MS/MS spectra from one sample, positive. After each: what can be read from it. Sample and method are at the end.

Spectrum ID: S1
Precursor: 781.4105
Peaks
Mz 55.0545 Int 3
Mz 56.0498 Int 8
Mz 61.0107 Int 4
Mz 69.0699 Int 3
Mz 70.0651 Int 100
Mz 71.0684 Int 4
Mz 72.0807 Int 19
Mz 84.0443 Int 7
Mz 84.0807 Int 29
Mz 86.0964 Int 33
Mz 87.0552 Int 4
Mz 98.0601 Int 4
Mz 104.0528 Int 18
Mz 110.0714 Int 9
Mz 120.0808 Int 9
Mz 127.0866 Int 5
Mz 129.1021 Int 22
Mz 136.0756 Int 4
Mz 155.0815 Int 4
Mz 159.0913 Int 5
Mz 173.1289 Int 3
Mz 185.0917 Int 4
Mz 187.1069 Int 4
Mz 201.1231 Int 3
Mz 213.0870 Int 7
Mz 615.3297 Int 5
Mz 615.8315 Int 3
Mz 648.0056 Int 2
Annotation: By mass alone: 159.0913 C10H11N2+, 129.1021 C6H13N2O+, 127.0866 C6H11N2O+, 120.0808 C8H10N+, 110.0714 C5H8N3+, 86.0964 C5H12N+, 84.0807 C5H10N+, 84.0443 C4H6NO+, 72.0807 C4H10N+, 70.0651 C4H8N+, 56.0498 C3H6N+. Formula: undetermined. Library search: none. RT 4.3 min.

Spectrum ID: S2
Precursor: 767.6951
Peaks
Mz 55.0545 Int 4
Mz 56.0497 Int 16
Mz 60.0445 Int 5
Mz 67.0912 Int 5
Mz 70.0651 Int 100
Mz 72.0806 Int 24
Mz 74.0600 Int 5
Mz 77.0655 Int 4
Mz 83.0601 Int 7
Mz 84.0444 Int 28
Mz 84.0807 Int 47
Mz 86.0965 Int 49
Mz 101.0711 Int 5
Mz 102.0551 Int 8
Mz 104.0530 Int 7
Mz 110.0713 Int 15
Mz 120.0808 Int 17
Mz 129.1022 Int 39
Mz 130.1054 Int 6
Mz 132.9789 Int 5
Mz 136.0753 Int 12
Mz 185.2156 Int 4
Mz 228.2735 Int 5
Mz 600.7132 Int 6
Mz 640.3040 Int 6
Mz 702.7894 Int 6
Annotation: By mass alone: 136.0753 C8H10NO+, 129.1022 C6H13N2O+, 120.0808 C8H10N+, 110.0713 C5H8N3+, 102.0551 C4H8NO2+, 86.0965 C5H12N+, 84.0807 C5H10N+, 84.0444 C4H6NO+, 83.0601 C4H7N2+, 72.0806 C4H10N+, 70.0651 C4H8N+, 56.0497 C3H6N+. Formula: undetermined. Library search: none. RT 4.4 min.

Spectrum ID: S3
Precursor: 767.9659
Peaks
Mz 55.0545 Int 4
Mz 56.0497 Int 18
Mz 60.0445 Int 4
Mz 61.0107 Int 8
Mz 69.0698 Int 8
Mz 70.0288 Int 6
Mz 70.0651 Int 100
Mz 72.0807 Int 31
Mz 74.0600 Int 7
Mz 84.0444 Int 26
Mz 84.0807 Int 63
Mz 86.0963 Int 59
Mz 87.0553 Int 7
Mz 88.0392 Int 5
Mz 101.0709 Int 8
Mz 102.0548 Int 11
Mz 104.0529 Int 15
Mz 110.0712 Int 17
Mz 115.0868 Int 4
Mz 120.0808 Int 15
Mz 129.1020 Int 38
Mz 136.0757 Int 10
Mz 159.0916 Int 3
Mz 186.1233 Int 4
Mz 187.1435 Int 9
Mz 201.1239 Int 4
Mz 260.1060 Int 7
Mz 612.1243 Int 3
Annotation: By mass alone: 136.0757 C8H10NO+, 129.1020 C6H13N2O+, 120.0808 C8H10N+, 110.0712 C5H8N3+, 102.0548 C4H8NO2+, 101.0709 C4H9N2O+, 87.0553 C3H7N2O+, 86.0963 C5H12N+, 84.0807 C5H10N+, 84.0444 C4H6NO+, 74.0600 C3H8NO+, 72.0807 C4H10N+, 70.0651 C4H8N+, 70.0288 C3H4NO+, 69.0698 C5H9+, 56.0497 C3H6N+. Formula: undetermined. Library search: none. RT 4.4 min.

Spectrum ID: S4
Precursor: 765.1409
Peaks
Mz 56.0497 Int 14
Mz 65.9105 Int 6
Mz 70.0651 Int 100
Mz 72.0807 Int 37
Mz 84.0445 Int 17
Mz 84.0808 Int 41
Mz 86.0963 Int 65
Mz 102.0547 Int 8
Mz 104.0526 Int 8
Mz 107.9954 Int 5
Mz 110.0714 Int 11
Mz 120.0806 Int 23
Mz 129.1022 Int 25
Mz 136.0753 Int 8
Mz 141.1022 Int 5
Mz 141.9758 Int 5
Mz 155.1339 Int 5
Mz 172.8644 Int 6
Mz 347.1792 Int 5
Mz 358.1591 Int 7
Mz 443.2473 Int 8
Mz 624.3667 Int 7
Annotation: By mass alone: 136.0753 C8H10NO+, 129.1022 C6H13N2O+, 120.0806 C8H10N+, 110.0714 C5H8N3+, 102.0547 C4H8NO2+, 86.0963 C5H12N+, 84.0808 C5H10N+, 84.0445 C4H6NO+, 72.0807 C4H10N+, 70.0651 C4H8N+, 56.0497 C3H6N+. Formula: undetermined. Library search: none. RT 4.4 min.

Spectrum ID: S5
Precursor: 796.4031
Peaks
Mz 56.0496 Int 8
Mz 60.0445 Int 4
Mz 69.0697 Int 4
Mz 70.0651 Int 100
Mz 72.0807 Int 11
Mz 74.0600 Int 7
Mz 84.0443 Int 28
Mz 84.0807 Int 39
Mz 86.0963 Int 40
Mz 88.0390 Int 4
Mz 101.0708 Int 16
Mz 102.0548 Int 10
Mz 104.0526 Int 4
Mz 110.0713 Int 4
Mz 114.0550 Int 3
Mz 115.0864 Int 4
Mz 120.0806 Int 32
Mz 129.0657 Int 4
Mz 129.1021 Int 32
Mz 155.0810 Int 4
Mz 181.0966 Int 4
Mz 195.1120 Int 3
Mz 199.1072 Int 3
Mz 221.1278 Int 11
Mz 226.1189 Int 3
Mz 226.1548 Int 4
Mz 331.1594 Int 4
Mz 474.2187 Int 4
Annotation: By mass alone: 129.1021 C6H13N2O+, 120.0806 C8H10N+, 102.0548 C4H8NO2+, 101.0708 C4H9N2O+, 86.0963 C5H12N+, 84.0807 C5H10N+, 84.0443 C4H6NO+, 74.0600 C3H8NO+, 72.0807 C4H10N+, 70.0651 C4H8N+, 56.0496 C3H6N+. Formula: undetermined. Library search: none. RT 4.3 min.

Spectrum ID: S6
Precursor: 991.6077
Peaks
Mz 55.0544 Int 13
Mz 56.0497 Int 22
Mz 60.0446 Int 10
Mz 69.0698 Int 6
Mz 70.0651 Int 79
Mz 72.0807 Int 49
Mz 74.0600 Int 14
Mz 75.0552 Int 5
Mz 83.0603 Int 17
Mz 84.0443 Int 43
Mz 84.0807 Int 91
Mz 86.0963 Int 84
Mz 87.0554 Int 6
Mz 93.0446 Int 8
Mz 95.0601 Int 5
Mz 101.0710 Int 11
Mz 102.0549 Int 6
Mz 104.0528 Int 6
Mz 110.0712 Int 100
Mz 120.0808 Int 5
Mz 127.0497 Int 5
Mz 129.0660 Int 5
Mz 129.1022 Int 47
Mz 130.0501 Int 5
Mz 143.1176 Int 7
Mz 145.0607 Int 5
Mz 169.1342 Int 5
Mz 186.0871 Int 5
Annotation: By mass alone: 143.1176 C7H15N2O+, 130.0501 C5H8NO3+, 129.1022 C6H13N2O+, 129.0660 C5H9N2O2+, 110.0712 C5H8N3+, 102.0549 C4H8NO2+, 101.0710 C4H9N2O+, 93.0446 C5H5N2+, 87.0554 C3H7N2O+, 86.0963 C5H12N+, 84.0807 C5H10N+, 84.0443 C4H6NO+, 83.0603 C4H7N2+, 75.0552 C2H7N2O+, 74.0600 C3H8NO+, 72.0807 C4H10N+, 70.0651 C4H8N+, 69.0698 C5H9+, 60.0446 C2H6NO+, 56.0497 C3H6N+, 55.0544 C4H7+. Formula: undetermined. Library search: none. RT 4.2 min.

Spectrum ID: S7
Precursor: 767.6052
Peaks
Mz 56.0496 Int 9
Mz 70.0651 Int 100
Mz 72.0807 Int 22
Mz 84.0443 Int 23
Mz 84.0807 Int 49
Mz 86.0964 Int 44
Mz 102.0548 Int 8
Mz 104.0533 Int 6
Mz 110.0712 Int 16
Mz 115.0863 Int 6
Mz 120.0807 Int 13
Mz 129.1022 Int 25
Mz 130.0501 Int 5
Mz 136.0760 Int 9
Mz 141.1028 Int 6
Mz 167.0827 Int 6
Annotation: By mass alone: 141.1028 C7H13N2O+, 136.0760 C8H10NO+, 130.0501 C5H8NO3+, 129.1022 C6H13N2O+, 120.0807 C8H10N+, 115.0863 C5H11N2O+, 110.0712 C5H8N3+, 102.0548 C4H8NO2+, 86.0964 C5H12N+, 84.0807 C5H10N+, 84.0443 C4H6NO+, 72.0807 C4H10N+, 70.0651 C4H8N+, 56.0496 C3H6N+. Formula: undetermined. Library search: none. RT 4.4 min.

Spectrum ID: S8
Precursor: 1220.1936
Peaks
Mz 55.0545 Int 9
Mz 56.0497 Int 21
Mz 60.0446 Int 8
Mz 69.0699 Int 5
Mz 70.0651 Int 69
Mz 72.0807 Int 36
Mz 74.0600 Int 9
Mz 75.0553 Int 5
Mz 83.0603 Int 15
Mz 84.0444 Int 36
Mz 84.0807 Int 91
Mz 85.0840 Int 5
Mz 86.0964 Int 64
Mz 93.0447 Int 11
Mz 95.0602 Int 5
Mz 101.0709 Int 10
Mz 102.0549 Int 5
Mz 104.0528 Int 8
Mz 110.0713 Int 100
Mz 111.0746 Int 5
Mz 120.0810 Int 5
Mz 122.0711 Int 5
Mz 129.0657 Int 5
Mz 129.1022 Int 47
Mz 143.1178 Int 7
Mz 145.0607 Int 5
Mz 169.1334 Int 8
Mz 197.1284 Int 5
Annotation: By mass alone: 169.1334 C9H17N2O+, 145.0607 C5H9N2O3+, 143.1178 C7H15N2O+, 129.1022 C6H13N2O+, 110.0713 C5H8N3+, 102.0549 C4H8NO2+, 101.0709 C4H9N2O+, 95.0602 C5H7N2+, 93.0447 C5H5N2+, 86.0964 C5H12N+, 84.0807 C5H10N+, 84.0444 C4H6NO+, 83.0603 C4H7N2+, 74.0600 C3H8NO+, 72.0807 C4H10N+, 70.0651 C4H8N+, 69.0699 C5H9+, 60.0446 C2H6NO+, 56.0497 C3H6N+, 55.0545 C4H7+. Formula: undetermined. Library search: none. RT 4.1 min.

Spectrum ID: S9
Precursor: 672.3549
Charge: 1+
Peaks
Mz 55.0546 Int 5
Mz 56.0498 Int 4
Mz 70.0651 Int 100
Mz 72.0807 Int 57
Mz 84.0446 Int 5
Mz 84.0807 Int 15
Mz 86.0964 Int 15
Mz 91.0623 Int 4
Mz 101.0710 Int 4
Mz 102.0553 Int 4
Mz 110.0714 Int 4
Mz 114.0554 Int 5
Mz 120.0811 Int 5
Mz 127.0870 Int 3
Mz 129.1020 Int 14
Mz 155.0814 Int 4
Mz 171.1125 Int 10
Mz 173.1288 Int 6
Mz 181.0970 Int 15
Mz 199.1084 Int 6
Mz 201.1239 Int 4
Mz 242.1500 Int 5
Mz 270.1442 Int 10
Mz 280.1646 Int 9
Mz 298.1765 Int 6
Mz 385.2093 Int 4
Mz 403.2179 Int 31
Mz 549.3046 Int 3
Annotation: By mass alone: 173.1288 C8H17N2O2+, 171.1125 C8H15N2O2+, 129.1020 C6H13N2O+, 86.0964 C5H12N+, 84.0807 C5H10N+, 84.0446 C4H6NO+, 72.0807 C4H10N+, 70.0651 C4H8N+. Formula: undetermined. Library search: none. RT 4.0 min.

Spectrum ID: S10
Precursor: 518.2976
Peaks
Mz 58.0653 Int 5 C3H8N+
Mz 70.0651 Int 100 C4H8N+
Mz 72.0808 Int 7 C4H10N+
Mz 84.0440 Int 3
Mz 84.0807 Int 14 C5H10N+
Mz 86.0963 Int 47 C5H12N+
Mz 89.0191 Int 3
Mz 91.0701 Int 3
Mz 92.0225 Int 2
Mz 104.0529 Int 4
Mz 120.0807 Int 56 C8H10N+
Mz 126.0540 Int 2
Mz 129.1021 Int 6 C6H13N2O+
Mz 157.1338 Int 6 C8H17N2O+
Mz 185.1284 Int 7 C9H17N2O2+
Mz 187.1077 Int 87 C8H15N2O3+
Mz 313.1591 Int 3
Mz 334.1754 Int 22 C17H24N3O4+
Annotation: Tentative composition C26H40N5O6+. This ion alone may not settle the call. RT 4.3 min.

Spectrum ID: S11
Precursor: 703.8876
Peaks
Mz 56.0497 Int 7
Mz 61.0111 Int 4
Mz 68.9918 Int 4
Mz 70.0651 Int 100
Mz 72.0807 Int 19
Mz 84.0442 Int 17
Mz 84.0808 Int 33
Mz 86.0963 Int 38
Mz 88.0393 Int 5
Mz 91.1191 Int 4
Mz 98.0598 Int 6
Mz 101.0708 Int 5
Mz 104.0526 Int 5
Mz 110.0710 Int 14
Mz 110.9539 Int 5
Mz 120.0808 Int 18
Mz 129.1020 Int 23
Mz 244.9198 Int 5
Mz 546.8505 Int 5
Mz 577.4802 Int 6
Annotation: By mass alone: 129.1020 C6H13N2O+, 120.0808 C8H10N+, 110.0710 C5H8N3+, 98.0598 C5H8NO+, 86.0963 C5H12N+, 84.0808 C5H10N+, 84.0442 C4H6NO+, 72.0807 C4H10N+, 70.0651 C4H8N+, 56.0497 C3H6N+. Formula: undetermined. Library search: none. RT 4.4 min.

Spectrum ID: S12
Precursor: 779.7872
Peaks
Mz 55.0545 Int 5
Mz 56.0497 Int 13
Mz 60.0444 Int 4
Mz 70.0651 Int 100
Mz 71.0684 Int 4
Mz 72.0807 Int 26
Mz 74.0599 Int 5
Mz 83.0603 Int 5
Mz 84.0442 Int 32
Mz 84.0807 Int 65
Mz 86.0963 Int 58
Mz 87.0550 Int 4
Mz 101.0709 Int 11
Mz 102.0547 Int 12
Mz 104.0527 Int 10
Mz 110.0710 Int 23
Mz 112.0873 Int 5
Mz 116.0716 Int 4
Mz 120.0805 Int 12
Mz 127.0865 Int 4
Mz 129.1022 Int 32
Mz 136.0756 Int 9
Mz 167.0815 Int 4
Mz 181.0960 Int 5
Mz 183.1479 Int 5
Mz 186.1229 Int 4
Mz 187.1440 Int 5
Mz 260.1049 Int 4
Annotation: By mass alone: 136.0756 C8H10NO+, 129.1022 C6H13N2O+, 120.0805 C8H10N+, 110.0710 C5H8N3+, 102.0547 C4H8NO2+, 101.0709 C4H9N2O+, 86.0963 C5H12N+, 84.0807 C5H10N+, 84.0442 C4H6NO+, 83.0603 C4H7N2+, 74.0599 C3H8NO+, 72.0807 C4H10N+, 70.0651 C4H8N+, 56.0497 C3H6N+, 55.0545 C4H7+. Formula: undetermined. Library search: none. RT 4.4 min.

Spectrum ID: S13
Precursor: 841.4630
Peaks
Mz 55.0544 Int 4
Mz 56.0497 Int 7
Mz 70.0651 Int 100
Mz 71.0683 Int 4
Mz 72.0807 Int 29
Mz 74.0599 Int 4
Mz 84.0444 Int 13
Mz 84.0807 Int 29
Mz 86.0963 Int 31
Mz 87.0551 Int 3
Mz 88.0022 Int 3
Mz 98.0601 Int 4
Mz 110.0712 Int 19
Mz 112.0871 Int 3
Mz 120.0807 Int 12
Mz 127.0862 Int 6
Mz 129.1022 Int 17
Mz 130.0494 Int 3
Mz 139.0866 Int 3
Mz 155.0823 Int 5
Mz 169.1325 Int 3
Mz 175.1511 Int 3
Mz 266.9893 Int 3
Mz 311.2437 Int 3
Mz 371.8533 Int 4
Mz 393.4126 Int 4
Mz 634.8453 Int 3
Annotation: By mass alone: 129.1022 C6H13N2O+, 127.0862 C6H11N2O+, 120.0807 C8H10N+, 110.0712 C5H8N3+, 86.0963 C5H12N+, 84.0807 C5H10N+, 84.0444 C4H6NO+, 72.0807 C4H10N+, 70.0651 C4H8N+, 56.0497 C3H6N+. Formula: undetermined. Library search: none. RT 4.4 min.

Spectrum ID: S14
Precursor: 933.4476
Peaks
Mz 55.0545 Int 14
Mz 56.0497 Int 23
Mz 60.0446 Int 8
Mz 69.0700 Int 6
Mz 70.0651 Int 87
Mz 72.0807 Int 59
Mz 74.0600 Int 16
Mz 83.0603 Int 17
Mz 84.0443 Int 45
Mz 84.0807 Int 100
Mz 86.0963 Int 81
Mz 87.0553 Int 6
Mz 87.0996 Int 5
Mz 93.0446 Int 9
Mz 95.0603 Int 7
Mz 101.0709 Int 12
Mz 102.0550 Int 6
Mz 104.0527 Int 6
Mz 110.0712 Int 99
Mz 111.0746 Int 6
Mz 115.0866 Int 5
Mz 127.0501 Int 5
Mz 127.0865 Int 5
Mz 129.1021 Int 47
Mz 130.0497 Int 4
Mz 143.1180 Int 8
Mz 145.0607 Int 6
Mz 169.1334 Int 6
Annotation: By mass alone: 169.1334 C9H17N2O+, 145.0607 C5H9N2O3+, 143.1180 C7H15N2O+, 129.1021 C6H13N2O+, 127.0865 C6H11N2O+, 127.0501 C5H7N2O2+, 110.0712 C5H8N3+, 102.0550 C4H8NO2+, 101.0709 C4H9N2O+, 95.0603 C5H7N2+, 93.0446 C5H5N2+, 87.0553 C3H7N2O+, 86.0963 C5H12N+, 84.0807 C5H10N+, 84.0443 C4H6NO+, 83.0603 C4H7N2+, 74.0600 C3H8NO+, 72.0807 C4H10N+, 70.0651 C4H8N+, 69.0700 C5H9+, 60.0446 C2H6NO+, 56.0497 C3H6N+, 55.0545 C4H7+. Formula: undetermined. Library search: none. RT 4.2 min.

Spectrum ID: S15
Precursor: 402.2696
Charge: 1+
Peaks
Mz 59.0493 Int 100 C3H7O+
Mz 64.0644 Int 5
Mz 70.0651 Int 6
Mz 84.0806 Int 6
Mz 86.0963 Int 14
Mz 89.0596 Int 76 C4H9O2+
Mz 103.0752 Int 82 C5H11O2+
Mz 113.8914 Int 5
Mz 133.0857 Int 38 C6H13O3+
Mz 147.1022 Int 27 C7H15O3+
Mz 177.1121 Int 17 C8H17O4+
Mz 385.2438 Int 35 C17H37O9+
Annotation: [M+NH4]+ of C17H36O9; best candidate, uncertain: COCCOCCOCCOCCOCCOCCOCCOCCO. Class: Organooxygen compounds. RT 4.3 min.
Structure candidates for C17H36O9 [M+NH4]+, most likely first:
COCCOCCOCCOCCOCCOCCOCCOCCO: 0.70
other: 0.30

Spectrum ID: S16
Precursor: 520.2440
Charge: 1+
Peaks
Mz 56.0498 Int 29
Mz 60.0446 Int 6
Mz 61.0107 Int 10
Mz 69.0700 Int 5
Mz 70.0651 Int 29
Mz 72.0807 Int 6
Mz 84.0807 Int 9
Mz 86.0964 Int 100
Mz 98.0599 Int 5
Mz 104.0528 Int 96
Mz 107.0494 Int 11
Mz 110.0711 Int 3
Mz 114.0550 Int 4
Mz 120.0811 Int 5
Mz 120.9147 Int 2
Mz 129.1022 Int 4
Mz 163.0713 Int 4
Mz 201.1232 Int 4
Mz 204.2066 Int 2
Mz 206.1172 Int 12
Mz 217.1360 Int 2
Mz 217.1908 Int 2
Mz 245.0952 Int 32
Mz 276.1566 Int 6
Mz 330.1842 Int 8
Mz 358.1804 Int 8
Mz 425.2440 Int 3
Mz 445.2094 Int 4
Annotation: By mass alone: 120.0811 C8H10N+, 107.0494 C7H7O+, 86.0964 C5H12N+, 84.0807 C5H10N+, 72.0807 C4H10N+, 70.0651 C4H8N+, 69.0700 C5H9+, 60.0446 C2H6NO+, 56.0498 C3H6N+. Formula: undetermined. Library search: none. RT 4.1 min.

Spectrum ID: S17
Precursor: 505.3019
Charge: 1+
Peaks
Mz 70.0651 Int 100 C4H8N+
Mz 84.0807 Int 3
Mz 86.0963 Int 20 C5H12N+
Mz 136.0756 Int 22 C8H10NO+
Mz 183.1491 Int 2
Mz 229.1544 Int 78 C11H21N2O3+
Mz 249.1589 Int 6 C14H21N2O2+
Mz 277.1544 Int 3
Annotation: [M+H]+ of C26H40N4O6; a weak lead is CCC(C)C(NC(=O)C1CCCN1C(=O)C(NC(=O)C(N)Cc1ccc(O)cc1)C(C)CC)C(=O)O or something close to it. RT 4.3 min.

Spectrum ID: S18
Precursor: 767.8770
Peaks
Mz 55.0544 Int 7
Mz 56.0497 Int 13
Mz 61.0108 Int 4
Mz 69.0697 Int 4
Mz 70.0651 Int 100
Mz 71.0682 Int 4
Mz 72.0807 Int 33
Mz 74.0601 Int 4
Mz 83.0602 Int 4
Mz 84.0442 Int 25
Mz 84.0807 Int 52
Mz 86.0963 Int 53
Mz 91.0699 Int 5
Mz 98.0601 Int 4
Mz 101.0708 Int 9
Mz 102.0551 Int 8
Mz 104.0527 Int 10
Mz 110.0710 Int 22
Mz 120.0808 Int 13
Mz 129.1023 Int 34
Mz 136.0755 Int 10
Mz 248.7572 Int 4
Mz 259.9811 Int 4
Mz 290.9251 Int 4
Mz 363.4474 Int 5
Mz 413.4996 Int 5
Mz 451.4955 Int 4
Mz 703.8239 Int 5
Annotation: By mass alone: 136.0755 C8H10NO+, 129.1023 C6H13N2O+, 120.0808 C8H10N+, 110.0710 C5H8N3+, 102.0551 C4H8NO2+, 101.0708 C4H9N2O+, 86.0963 C5H12N+, 84.0807 C5H10N+, 84.0442 C4H6NO+, 72.0807 C4H10N+, 70.0651 C4H8N+, 56.0497 C3H6N+, 55.0544 C4H7+. Formula: undetermined. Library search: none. RT 4.4 min.

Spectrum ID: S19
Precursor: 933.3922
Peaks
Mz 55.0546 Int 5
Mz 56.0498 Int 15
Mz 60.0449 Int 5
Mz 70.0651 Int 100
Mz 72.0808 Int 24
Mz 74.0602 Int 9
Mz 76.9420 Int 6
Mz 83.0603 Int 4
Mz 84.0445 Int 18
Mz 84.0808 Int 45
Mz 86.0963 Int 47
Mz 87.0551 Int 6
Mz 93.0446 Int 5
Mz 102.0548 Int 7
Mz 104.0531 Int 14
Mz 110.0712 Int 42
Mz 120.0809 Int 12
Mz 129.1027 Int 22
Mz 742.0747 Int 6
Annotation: By mass alone: 129.1027 C6H13N2O+, 120.0809 C8H10N+, 110.0712 C5H8N3+, 102.0548 C4H8NO2+, 93.0446 C5H5N2+, 87.0551 C3H7N2O+, 86.0963 C5H12N+, 84.0808 C5H10N+, 84.0445 C4H6NO+, 74.0602 C3H8NO+, 72.0808 C4H10N+, 70.0651 C4H8N+, 60.0449 C2H6NO+, 56.0498 C3H6N+. Formula: undetermined. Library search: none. RT 4.4 min.

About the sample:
Organism or sample type: Mus musculus
Acquired on: Q Exactive
This injection: material: cecum; genotype: Baat knockout; extract: 70% methanol
Dataset: BAAT knockout mouse metabolome
Keywords: Mouse, bile acid, BAAT
